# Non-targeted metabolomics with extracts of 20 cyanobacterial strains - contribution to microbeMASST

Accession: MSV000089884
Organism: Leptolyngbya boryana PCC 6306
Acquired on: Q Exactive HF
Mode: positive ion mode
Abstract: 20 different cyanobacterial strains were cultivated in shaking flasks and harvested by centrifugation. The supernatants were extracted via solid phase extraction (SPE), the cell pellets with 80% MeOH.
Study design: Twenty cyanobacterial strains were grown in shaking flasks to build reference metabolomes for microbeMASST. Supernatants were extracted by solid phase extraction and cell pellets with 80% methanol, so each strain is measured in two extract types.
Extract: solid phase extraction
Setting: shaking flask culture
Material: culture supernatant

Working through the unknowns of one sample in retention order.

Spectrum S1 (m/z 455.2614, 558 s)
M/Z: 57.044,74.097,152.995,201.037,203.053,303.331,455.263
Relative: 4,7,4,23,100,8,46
label: -,-,-,C6H10NaO6+,C6H12NaO6+,-,C22H40NaO8+ (precursor)
ID: Ion C22H40NaO8+, likely [M+Na]+ of C22H40O8; structure open. Estimated probability 0.83.

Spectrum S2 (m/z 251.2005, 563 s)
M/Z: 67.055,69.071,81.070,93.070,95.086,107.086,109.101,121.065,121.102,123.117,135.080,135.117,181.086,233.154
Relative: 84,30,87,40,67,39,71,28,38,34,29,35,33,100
label: C5H7+,C5H9+,C6H9+,C7H9+,C7H11+,C8H11+,C8H13+,C8H9O+,C9H13+,C9H15+,C9H11O+,C10H15+,-,-
ID: Composition C16H27O2+; not identified further. Class: Fatty Acyls. Estimated probability 1.00.

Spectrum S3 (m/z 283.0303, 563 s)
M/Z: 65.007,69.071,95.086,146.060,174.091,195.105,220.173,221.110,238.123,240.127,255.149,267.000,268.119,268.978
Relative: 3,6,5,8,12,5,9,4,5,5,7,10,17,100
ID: Low-mass fragments fit 69.071 C5H9+. Formula: undetermined. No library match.

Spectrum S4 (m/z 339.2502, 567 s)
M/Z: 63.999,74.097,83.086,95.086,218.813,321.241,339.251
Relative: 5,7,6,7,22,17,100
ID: Losses from the precursor: H2O to 321.241. Low-mass fragments fit 83.086 C6H11+, 74.097 C4H12N+. Formula: undetermined. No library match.

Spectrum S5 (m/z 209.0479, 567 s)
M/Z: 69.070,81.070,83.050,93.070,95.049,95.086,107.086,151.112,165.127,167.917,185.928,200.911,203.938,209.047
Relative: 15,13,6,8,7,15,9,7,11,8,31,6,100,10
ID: Reads as inorganic or metal-containing ion. Estimated probability 0.80.

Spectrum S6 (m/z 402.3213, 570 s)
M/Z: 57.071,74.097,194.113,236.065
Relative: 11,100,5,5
label: C4H9+,C4H12N+,-,-
ID: Best ion formula, uncertain: C22H44NO5+. Estimated probability 0.83.

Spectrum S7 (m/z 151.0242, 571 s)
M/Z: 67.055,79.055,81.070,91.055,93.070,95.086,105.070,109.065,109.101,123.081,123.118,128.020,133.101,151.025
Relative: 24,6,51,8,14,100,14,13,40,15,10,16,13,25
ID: Formula: undetermined. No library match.

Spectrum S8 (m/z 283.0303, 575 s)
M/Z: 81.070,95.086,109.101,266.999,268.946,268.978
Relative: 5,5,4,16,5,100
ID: Low-mass fragments fit 81.070 C6H9+. Formula: undetermined. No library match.

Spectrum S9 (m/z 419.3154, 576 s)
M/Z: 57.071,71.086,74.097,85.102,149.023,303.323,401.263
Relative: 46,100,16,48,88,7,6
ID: Low-mass fragments fit 149.023 C8H5O3+, 85.102 C6H13+, 74.097 C4H12N+, 71.086 C5H11+. Formula: undetermined. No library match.

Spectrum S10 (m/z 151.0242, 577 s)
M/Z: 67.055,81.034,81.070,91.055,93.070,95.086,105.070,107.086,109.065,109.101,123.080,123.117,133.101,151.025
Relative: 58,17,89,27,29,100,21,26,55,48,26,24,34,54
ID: Low-mass fragments fit 81.034 C5H5O+. Formula: undetermined. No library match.

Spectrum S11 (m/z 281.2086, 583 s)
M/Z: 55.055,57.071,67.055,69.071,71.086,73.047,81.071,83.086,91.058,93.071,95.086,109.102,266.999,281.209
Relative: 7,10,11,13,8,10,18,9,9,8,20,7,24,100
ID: Low-mass fragments fit 83.086 C6H11+, 81.071 C6H9+. Formula: undetermined. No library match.

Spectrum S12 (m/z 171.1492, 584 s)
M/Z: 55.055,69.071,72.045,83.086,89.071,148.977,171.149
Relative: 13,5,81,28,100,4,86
label: C4H7+,C5H9+,C3H6NO+ (loss of C6H13N),C6H11+ (loss of C3H8N2O),C3H9N2O+ (loss of C6H10),-,C9H19N2O+ (precursor)
ID: Ion C9H19N2O+, likely [M+H]+ of C9H18N2O; structure open. Estimated probability 0.90.
Possible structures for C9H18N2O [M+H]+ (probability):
  3-Cyclohexyl-1,1-dimethylurea, CN(C)C(=O)NC1CCCCC1 (28%)
  something else (72%)

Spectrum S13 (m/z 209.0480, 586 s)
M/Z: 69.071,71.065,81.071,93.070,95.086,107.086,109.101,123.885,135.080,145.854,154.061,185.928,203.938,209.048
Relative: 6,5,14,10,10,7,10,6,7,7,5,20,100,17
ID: Reads as inorganic or metal-containing ion. Estimated probability 0.80.

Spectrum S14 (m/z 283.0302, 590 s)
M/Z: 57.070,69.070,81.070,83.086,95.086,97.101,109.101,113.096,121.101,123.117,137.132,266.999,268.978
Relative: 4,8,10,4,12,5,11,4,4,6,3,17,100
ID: Low-mass fragments fit 81.070 C6H9+, 69.070 C5H9+. Formula: undetermined. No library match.

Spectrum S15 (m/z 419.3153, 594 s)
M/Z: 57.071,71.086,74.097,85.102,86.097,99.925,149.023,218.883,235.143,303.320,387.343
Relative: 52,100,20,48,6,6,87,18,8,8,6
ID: Low-mass fragments fit 149.023 C8H5O3+, 85.102 C6H13+, 74.097 C4H12N+, 71.086 C5H11+, 57.071 C4H9+. Formula: undetermined. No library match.

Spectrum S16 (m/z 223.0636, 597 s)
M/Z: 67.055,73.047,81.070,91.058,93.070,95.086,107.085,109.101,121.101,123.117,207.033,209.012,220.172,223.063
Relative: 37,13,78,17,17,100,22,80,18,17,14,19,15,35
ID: Low-mass fragments fit 107.085 C8H11+, 95.086 C7H11+, 93.070 C7H9+, 81.070 C6H9+, 67.055 C5H7+. Formula: undetermined. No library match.

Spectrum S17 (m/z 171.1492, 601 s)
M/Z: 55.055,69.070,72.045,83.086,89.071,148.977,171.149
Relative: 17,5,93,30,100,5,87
label: C4H7+,C5H9+,C3H6NO+ (loss of C6H13N),C6H11+ (loss of C3H8N2O),C3H9N2O+ (loss of C6H10),-,C9H19N2O+ (precursor)
ID: Ion C9H19N2O+, likely [M+H]+ of C9H18N2O; structure open. Estimated probability 0.90.
Possible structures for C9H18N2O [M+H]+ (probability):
  3-Cyclohexyl-1,1-dimethylurea, CN(C)C(=O)NC1CCCCC1 (28%)
  something else (72%)

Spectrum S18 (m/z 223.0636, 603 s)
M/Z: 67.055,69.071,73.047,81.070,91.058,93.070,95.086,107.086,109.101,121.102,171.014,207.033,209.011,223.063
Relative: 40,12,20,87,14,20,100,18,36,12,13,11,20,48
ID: Low-mass fragments fit 107.086 C8H11+, 95.086 C7H11+, 93.070 C7H9+, 81.070 C6H9+, 69.071 C5H9+, 67.055 C5H7+. Formula: undetermined. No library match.

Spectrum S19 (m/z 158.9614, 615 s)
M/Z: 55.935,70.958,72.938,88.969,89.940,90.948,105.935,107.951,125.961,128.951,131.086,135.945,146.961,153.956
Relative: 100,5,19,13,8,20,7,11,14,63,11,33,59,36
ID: Reads as inorganic or metal-containing ion. Estimated probability 0.80.

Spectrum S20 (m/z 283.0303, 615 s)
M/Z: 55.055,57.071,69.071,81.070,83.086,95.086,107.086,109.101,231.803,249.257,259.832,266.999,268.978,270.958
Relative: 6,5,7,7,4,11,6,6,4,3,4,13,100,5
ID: Low-mass fragments fit 81.070 C6H9+. Formula: undetermined. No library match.

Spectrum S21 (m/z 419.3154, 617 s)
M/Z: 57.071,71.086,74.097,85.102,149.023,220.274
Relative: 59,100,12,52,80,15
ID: Low-mass fragments fit 149.023 C8H5O3+, 85.102 C6H13+, 74.097 C4H12N+, 71.086 C5H11+. Formula: undetermined. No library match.

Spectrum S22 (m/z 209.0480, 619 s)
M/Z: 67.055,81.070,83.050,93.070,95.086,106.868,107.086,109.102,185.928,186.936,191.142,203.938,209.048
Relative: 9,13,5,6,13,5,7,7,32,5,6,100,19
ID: Reads as inorganic or metal-containing ion. Estimated probability 0.80.

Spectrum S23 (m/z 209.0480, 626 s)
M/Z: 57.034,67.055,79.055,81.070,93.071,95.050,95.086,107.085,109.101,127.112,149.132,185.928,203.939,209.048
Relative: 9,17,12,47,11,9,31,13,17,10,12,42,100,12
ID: Reads as inorganic or metal-containing ion. A better scan would help confirm this. Estimated probability 0.78.

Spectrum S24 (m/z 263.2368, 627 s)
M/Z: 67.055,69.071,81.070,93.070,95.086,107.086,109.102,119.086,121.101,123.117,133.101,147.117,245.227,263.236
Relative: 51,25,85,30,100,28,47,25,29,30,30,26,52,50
label: C5H7+,C5H9+,C6H9+,C7H9+,C7H11+,C8H11+,C8H13+,C9H11+,C9H13+,C9H15+,C10H13+,C11H15+,C18H29+ (loss of H2O),C18H31O+ (precursor)
ID: Composition C18H31O+; not identified further. Estimated probability 1.00.

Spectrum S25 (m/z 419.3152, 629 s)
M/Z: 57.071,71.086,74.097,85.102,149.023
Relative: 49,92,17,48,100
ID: Low-mass fragments fit 149.023 C8H5O3+, 85.102 C6H13+, 74.097 C4H12N+, 71.086 C5H11+. Formula: undetermined. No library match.

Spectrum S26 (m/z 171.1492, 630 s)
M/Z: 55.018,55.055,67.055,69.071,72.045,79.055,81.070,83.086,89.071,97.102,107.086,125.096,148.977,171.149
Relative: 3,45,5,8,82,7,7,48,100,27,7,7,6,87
label: -,C4H7+,C5H7+,C5H9+,C3H6NO+ (loss of C6H13N),C6H7+ (loss of C3H12N2O),C6H9+ (loss of C3H10N2O),C6H11+ (loss of C3H8N2O),C3H9N2O+ (loss of C6H10),C7H13+ (loss of C2H6N2O),C8H11+ (loss of CH8N2O),C8H13O+ (loss of CH6N2),-,C9H19N2O+ (precursor)
ID: Ion C9H19N2O+, likely [M+H]+ of C9H18N2O; structure open. Estimated probability 0.90.
Possible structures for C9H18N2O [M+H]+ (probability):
  3-Cyclohexyl-1,1-dimethylurea, CN(C)C(=O)NC1CCCCC1 (48%)
  something else (52%)

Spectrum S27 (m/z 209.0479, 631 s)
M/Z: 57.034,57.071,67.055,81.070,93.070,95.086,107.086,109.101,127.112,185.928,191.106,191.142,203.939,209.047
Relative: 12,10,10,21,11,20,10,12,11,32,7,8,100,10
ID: Reads as inorganic or metal-containing ion. Estimated probability 0.80.

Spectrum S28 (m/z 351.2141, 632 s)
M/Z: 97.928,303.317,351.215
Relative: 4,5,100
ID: Composition C18H32NaO5+; not identified further. Another ion of the same compound would help confirm this.

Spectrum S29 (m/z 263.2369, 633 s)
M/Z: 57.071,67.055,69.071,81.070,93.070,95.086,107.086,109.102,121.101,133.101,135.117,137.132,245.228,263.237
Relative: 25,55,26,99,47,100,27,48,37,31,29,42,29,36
label: C4H9+,C5H7+,C5H9+,C6H9+,C7H9+,C7H11+,C8H11+,C8H13+,C9H13+,C10H13+,C10H15+,C10H17+,C18H29+ (loss of H2O),C18H31O+ (precursor)
ID: Composition C18H31O+; not identified further. Estimated probability 1.00.
